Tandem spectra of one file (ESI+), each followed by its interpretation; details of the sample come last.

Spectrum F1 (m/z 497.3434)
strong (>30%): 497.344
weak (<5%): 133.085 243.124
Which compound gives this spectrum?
Tentative composition C26H50NaO7+. This ion alone may not settle the call. It comes off at 9.4 min.
Fragment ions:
  243.124: C12H19O5+
  497.344: C26H50NaO7+ (precursor)

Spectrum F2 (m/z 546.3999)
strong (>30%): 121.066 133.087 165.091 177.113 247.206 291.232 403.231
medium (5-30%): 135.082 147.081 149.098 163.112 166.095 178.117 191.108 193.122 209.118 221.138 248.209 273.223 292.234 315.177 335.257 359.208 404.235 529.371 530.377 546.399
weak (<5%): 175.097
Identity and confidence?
[M+NH4]+ of C29H52O8; a weak lead is CCCCCCCCCc1ccc(OCCOCCOCCOCCOCCOCCOCCO)cc1 or something close to it. It comes off at 8.4 min.
Structure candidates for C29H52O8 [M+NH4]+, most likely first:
  CCCCCCCCCc1ccc(OCCOCCOCCOCCOCCOCCOCCO)cc1 (0.21)
  CCCCCCC(C)(C)c1ccc(OCCOCCOCCOCCOCCOCCOCCO)cc1 (0.17)
  not listed (0.62)
Fragment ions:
  121.066: C8H9O+
  147.081: C10H11O+
  149.098: C10H13O+
  163.112: C11H15O+
  165.091: C10H13O2+
  175.097: C8H15O4+
  191.108: C12H15O2+
  193.122: C12H17O2+
  209.118: C12H17O3+
  247.206: C17H27O+
  273.223: C19H29O+
  291.232: C19H31O2+
  315.177: C16H27O6+
  359.208: C18H31O7+
  403.231: C20H35O8+
  529.371: C29H53O8+
  546.399: C29H56NO8+ (precursor)

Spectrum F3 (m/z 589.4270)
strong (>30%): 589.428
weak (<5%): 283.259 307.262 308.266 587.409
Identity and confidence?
[M+Na]+ of C30H62O9; a weak lead is CCCCCCCCCCCCCCOCCOCCOCCOCCOCCOCCOCCOCCO or something close to it. A better scan would help confirm this. It comes off at 9.6 min.
Structure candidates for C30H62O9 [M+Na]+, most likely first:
  CCCCCCCCCCCCCCOCCOCCOCCOCCOCCOCCOCCOCCO (0.58)
  not listed (0.42)

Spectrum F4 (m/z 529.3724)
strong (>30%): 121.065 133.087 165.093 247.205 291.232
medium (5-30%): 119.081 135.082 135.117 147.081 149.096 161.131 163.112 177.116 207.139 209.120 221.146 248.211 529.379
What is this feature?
[M+H]+ of C29H52O8; a weak lead is CCCCCCCCCc1ccc(OCCOCCOCCOCCOCCOCCOCCO)cc1 or something close to it. It comes off at 8.4 min.
Structure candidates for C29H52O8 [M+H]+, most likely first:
  CCCCCCCCCc1ccc(OCCOCCOCCOCCOCCOCCOCCO)cc1 (0.38)
  CCCCCCC(C)(C)c1ccc(OCCOCCOCCOCCOCCOCCOCCO)cc1 (0.07)
  CCCCCCCCCc1ccccc1OCCOCCOCCOCCOCCOCCOCCO (0.05)
  not listed (0.50)
Fragment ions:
  121.065: C8H9O+
  135.082: C9H11O+
  135.117: C10H15+
  147.081: C10H11O+
  149.096: C10H13O+
  161.131: C12H17+
  163.112: C11H15O+
  165.093: C10H13O2+
  207.139: C13H19O2+
  209.120: C12H17O3+
  247.205: C17H27O+
  291.232: C19H31O2+
  529.379: C29H53O8+ (precursor)

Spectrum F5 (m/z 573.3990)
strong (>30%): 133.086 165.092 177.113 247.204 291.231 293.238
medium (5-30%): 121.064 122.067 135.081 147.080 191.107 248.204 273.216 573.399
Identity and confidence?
Tentatively CCCCCCCCCc1ccc(OCCOCCOCCOCCOCCOCCOCCOCCO)cc1 (C31H56O9, [M+H]+). It comes off at 8.4 min.
Structure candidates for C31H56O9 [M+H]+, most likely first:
  CCCCCCCCCc1ccc(OCCOCCOCCOCCOCCOCCOCCOCCO)cc1 (0.51)
  CCCCCCC(C)(C)c1ccc(OCCOCCOCCOCCOCCOCCOCCOCCO)cc1 (0.03)
  CCC(C)CCC(CC)c1ccc(OCCOCCOCCOCCOCCOCCOCCOCCO)cc1 (0.03)
  not listed (0.43)
Fragment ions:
  121.064: C8H9O+
  135.081: C9H11O+
  147.080: C10H11O+
  165.092: C10H13O2+
  191.107: C12H15O2+
  247.204: C17H27O+
  291.231: C19H31O2+
  573.399: C31H57O9+ (precursor)

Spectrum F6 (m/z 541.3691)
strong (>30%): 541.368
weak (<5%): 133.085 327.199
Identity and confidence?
Tentative composition C28H54NaO8+. This ion alone may not settle the call. It comes off at 9.4 min.
Fragment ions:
  327.199: C14H31O8+
  541.368: C28H54NaO8+ (precursor)

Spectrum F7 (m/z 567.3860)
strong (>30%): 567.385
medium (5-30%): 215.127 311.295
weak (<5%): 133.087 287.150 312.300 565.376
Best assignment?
Tentative formulas, best first: C32H55O8+ (score 0.27, explains 100%). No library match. It comes off at 9.6 min.

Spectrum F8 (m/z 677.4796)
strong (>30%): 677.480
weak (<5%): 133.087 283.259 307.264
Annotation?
[M+Na]+ of C34H70O11; a weak lead is CCCCCCCCCCCCCCOCCOCCOCCOCCOCCOCCOCCOCCOCCOCCO or something close to it. Likely class: Organooxygen compounds. This ion alone may not settle the call. It comes off at 9.5 min.

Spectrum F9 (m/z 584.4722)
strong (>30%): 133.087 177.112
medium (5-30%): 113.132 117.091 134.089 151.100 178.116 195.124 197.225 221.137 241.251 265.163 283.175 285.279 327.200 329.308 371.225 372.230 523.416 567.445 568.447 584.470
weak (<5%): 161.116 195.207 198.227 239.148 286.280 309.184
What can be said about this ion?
[M+NH4]+ of C30H62O9; a weak lead is CCCCCCCCCCCCCCOCCOCCOCCOCCOCCOCCOCCOCCO or something close to it. Likely class: Organooxygen compounds. It comes off at 9.5 min.
Structure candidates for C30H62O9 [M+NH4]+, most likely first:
  CCCCCCCCCCCCCCOCCOCCOCCOCCOCCOCCOCCOCCO (0.52)
  not listed (0.48)
Fragment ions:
  113.132: C8H17+
  117.091: C6H13O2+
  161.116: C8H17O3+
  177.112: C8H17O4+
  195.124: C8H19O5+
  197.225: C14H29+
  221.137: C10H21O5+
  239.148: C10H23O6+
  241.251: C16H33O+
  265.163: C12H25O6+
  283.175: C12H27O7+
  285.279: C18H37O2+
  327.200: C14H31O8+
  371.225: C16H35O9+
  523.416: C28H59O8+
  567.445: C30H63O9+
  584.470: C30H66NO9+ (precursor)

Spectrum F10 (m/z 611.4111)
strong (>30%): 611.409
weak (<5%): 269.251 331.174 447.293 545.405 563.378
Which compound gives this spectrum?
Tentative composition C32H60NaO9+. This ion alone may not settle the call. It comes off at 9.6 min.

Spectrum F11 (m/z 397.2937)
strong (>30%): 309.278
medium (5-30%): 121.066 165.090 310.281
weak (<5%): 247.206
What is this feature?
Tentative composition C23H41O5+. It comes off at 8.5 min.
Structure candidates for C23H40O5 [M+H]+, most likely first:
  nonoxynol 4, CCCCCCCCCc1ccc(OCCOCCOCCOCCO)cc1 (0.50)
  not listed (0.50)
Fragment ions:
  121.066: C8H9O+
  165.090: C10H13O2+
  247.206: C17H27O+
  309.278: C20H37O2+

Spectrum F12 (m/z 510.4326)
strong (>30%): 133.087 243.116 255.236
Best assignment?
Tentative composition C27H60NO7+. A better scan would help confirm this. It comes off at 9.8 min.

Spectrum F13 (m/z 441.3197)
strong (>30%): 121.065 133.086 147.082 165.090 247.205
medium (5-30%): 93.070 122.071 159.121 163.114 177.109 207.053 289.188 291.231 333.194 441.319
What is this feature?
[M+H]+ of C25H44O6; a weak lead is CCCCCCCCCc1ccc(OCCOCCOCCOCCOCCO)cc1 or something close to it. A better scan would help confirm this. It comes off at 8.5 min.
Structure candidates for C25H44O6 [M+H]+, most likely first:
  CCCCCCCCCc1ccc(OCCOCCOCCOCCOCCO)cc1 (0.32)
  CCCCCCC(C)(C)c1ccc(OCCOCCOCCOCCOCCO)cc1 (0.03)
  not listed (0.65)
Fragment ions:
  93.070: C7H9+
  121.065: C8H9O+
  147.082: C10H11O+
  165.090: C10H13O2+
  247.205: C17H27O+
  291.231: C19H31O2+
  441.319: C25H45O6+ (precursor)

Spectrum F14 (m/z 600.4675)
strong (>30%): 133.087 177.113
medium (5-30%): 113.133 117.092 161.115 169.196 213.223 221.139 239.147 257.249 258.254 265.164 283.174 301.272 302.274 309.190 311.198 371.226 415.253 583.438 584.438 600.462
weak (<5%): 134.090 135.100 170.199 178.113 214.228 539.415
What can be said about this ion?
[M+NH4]+ of C30H62O10; a weak lead is Polidocanol, CCCCCCCCCCCCOCCOCCOCCOCCOCCOCCOCCOCCOCCO or something close to it. Likely class: Organooxygen compounds. It comes off at 8.6 min.
Structure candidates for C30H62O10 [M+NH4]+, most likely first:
  Polidocanol, CCCCCCCCCCCCOCCOCCOCCOCCOCCOCCOCCOCCOCCO (0.58)
  not listed (0.42)
Fragment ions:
  113.133: C8H17+
  117.092: C6H13O2+
  135.100: C6H15O3+
  161.115: C8H17O3+
  169.196: C12H25+
  177.113: C8H17O4+
  213.223: C14H29O+
  221.139: C10H21O5+
  239.147: C10H23O6+
  257.249: C16H33O2+
  265.164: C12H25O6+
  283.174: C12H27O7+
  301.272: C18H37O3+
  309.190: C14H29O7+
  311.198: C21H27O2+
  371.226: C16H35O9+
  415.253: C18H39O10+
  539.415: C28H59O9+
  583.438: C30H63O10+
  600.462: C30H66NO10+ (precursor)

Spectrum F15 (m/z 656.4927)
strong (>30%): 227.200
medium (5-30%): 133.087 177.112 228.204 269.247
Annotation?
[M+NH4]+ of C33H66O11; a weak lead is CCCCCCCCCCCC(=O)OCCOCCOCCOCCOCCOCCOCCOCCOCCOC(C)C or something close to it. Likely class: Fatty Acyls. It comes off at 9.4 min.
Structure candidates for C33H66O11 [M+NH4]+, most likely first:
  CCCCCCCCCCCC(=O)OCCOCCOCCOCCOCCOCCOCCOCCOCCOC(C)C (0.56)
  not listed (0.44)
Fragment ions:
  177.112: C8H17O4+
  227.200: C14H27O2+
  269.247: C17H33O2+

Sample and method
Organism listed for the study: Homo sapiens
MS platform: maXis
Sample: material: child mattress dust; health: no asthma
Data set: Mattress Dust
